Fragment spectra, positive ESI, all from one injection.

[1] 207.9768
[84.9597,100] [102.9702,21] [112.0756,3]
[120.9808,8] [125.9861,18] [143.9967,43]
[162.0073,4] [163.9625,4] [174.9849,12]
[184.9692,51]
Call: Reads as inorganic or metal-containing ion. It comes off at 272 s.

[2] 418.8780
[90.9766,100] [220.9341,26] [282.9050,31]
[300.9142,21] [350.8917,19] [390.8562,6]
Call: Reads as inorganic or metal-containing ion. It comes off at 270 s.

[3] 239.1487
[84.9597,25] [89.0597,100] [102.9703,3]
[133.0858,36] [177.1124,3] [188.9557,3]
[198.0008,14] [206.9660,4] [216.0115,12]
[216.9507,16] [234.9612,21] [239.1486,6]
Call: Likely pentaethylene glycol, OCCOCCOCCOCCOCCO (C10H22O6, [M+H]+). Likely class: Organooxygen compounds. It comes off at 273 s.
Annotated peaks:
- 89.0597 = C4H9O2+ from *CCOCCO
- 133.0858 = C6H13O3+ from *CCOCCOCCO
- 239.1486 = C10H23O6+ precursor
Ranked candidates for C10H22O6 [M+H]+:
- pentaethylene glycol, OCCOCCOCCOCCOCCO: 0.87
- something else: 0.13

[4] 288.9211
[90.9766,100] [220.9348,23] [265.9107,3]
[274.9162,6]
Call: Reads as inorganic or metal-containing ion. It comes off at 258 s.

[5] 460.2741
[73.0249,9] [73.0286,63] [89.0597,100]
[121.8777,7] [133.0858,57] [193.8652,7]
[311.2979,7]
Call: Likely formula C19H38O11 ([M+NH4]+, ion C19H42NO11+). Likely class: Carboxylic acids and derivatives. This scan alone may not settle the call. It comes off at 264 s.
Annotated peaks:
- 73.0286 = C3H5O2+
- 89.0597 = C4H9O2+
- 133.0858 = C6H13O3+
Ranked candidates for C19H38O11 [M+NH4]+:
- O=COCCOCCOCCOCCOCCOCCOCCOCCOCCO (in silico): 0.17
- something else: 0.83

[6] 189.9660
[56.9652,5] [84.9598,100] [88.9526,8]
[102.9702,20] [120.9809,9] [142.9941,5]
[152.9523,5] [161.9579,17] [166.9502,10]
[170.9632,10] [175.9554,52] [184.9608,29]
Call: Reads as inorganic or metal-containing ion. It comes off at 258 s.

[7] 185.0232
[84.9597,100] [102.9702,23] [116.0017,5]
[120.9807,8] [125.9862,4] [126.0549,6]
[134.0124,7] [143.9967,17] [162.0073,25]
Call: Probably not a sample metabolite as such: calcium adduct ion, CaC5H9N2O3+. It comes off at 274 s.

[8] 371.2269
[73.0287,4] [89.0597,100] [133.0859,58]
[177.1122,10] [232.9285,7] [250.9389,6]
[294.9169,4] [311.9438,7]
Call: Likely Octaethylene glycol, OCCOCCOCCOCCOCCOCCOCCOCCO (C16H34O9, [M+H]+). Likely class: Organooxygen compounds. It comes off at 274 s.
Annotated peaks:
- 89.0597 = C4H9O2+ from *CCOCCO
- 133.0859 = C6H13O3+ from *CCOCCOCCO
- 177.1122 = C8H17O4+ from *CCOCCOCCOCCO
Ranked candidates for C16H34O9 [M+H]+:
- Octaethylene glycol, OCCOCCOCCOCCOCCOCCOCCOCCO: 0.90
- something else: 0.10

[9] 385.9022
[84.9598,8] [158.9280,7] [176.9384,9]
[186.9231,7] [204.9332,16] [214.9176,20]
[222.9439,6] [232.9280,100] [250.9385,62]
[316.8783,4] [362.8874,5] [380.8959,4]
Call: Reads as inorganic or metal-containing ion. It comes off at 275 s.

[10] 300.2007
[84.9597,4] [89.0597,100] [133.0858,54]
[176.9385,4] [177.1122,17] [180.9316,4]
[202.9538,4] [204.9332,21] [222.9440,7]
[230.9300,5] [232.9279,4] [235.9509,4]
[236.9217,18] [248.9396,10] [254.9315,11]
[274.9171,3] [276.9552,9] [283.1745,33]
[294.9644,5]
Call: Likely Hexaethylene glycol, OCCOCCOCCOCCOCCOCCO (C12H26O7, [M+NH4]+). It comes off at 266 s.
Annotated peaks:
- 89.0597 = C4H9O2+ from *CCOCCO
- 133.0858 = C6H13O3+ from *CCOCCOCCO
- 283.1745 = C12H27O7+ loss of NH3
Ranked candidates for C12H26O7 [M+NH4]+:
- Hexaethylene glycol, OCCOCCOCCOCCOCCOCCO: 0.81
- something else: 0.19

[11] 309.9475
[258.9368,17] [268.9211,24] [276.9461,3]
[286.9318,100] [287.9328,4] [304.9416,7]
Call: Reads as inorganic or metal-containing ion. It comes off at 262 s.

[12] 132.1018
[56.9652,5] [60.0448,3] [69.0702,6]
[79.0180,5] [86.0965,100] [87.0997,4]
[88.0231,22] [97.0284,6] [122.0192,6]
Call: [M+H]+ of C6H13NO2; a weak lead is Leucine, CC(C)CC(N)C(=O)O or something close to it. Likely class: Carboxylic acids and derivatives. It comes off at 259 s.
Annotated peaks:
- 69.0702 = C5H9+ loss of CH5NO2
- 86.0965 = C5H12N+ loss of CH2O2
Ranked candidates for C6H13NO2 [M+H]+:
- Leucine, CC(C)CC(N)C(=O)O: 0.50
- Isoleucine, CCC(C)C(N)C(=O)O: 0.08
- Norleucine, CCCCC(N)C(=O)O: 0.03
- something else: 0.39

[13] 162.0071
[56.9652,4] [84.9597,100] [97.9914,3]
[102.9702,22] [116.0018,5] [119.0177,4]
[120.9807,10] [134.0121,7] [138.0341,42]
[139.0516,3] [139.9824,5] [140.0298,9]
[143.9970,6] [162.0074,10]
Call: Reads as metal adduct ion. It comes off at 266 s.

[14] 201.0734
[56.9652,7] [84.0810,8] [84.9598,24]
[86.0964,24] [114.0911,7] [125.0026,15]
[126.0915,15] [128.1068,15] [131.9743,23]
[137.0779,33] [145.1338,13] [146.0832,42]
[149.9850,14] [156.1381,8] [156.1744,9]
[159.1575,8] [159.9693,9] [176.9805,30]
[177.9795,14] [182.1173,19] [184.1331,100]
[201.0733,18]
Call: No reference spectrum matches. No confident formula. It comes off at 273 s.

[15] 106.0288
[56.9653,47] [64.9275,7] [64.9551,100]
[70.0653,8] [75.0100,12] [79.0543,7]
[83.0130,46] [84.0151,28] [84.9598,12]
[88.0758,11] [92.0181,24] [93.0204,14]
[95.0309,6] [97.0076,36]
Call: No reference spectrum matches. No confident formula. It comes off at 260 s.

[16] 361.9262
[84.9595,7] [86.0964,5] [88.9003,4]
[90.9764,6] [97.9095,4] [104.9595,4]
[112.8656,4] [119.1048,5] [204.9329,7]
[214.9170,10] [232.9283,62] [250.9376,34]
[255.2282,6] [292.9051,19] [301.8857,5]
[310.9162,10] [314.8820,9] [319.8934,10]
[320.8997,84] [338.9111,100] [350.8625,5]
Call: Reads as inorganic or metal-containing ion. It comes off at 265 s.

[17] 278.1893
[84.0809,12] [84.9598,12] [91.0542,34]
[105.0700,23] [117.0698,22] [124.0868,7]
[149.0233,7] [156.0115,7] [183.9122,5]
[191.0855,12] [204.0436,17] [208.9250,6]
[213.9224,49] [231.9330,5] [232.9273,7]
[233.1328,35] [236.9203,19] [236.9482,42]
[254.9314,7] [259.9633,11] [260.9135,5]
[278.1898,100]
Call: Best ion formula, uncertain: C20H24N+. It comes off at 267 s.

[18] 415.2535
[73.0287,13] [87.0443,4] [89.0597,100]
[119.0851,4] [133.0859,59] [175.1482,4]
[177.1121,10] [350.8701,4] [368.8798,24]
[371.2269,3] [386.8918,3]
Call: [M+H]+ of C18H38O10; best candidate, uncertain: Nonaethylene glycol, OCCOCCOCCOCCOCCOCCOCCOCCOCCO. Likely class: Organooxygen compounds. It comes off at 259 s.
Annotated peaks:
- 73.0287 = C3H5O2+
- 89.0597 = C4H9O2+
- 133.0859 = C6H13O3+
- 177.1121 = C8H17O4+
Ranked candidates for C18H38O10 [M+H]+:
- Nonaethylene glycol, OCCOCCOCCOCCOCCOCCOCCOCCOCCO: 0.60
- something else: 0.40

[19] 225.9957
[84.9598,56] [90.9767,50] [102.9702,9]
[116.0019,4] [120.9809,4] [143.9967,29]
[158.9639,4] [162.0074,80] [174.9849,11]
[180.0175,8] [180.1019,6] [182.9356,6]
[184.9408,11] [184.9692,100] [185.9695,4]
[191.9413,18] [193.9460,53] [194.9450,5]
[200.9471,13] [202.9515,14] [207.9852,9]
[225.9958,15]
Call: Reads as inorganic or metal-containing ion. It comes off at 268 s.

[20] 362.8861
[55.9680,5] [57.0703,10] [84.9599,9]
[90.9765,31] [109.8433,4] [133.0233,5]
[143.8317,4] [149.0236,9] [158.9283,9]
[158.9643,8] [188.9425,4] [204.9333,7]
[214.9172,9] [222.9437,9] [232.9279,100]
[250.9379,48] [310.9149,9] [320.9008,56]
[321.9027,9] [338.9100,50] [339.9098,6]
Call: Reads as inorganic or metal-containing ion. It comes off at 273 s.

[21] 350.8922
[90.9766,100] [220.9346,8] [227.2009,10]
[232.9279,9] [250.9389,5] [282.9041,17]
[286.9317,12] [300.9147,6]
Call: Reads as inorganic or metal-containing ion. It comes off at 264 s.

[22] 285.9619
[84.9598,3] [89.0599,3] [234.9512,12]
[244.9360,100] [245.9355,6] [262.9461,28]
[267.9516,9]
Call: Reads as inorganic or metal-containing ion. It comes off at 259 s.

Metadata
Instrument: Q Exactive
Study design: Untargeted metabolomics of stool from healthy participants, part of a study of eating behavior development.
Method: C18 RP-UHPLC, Q Exactive, positive mode
Run type: blank
Data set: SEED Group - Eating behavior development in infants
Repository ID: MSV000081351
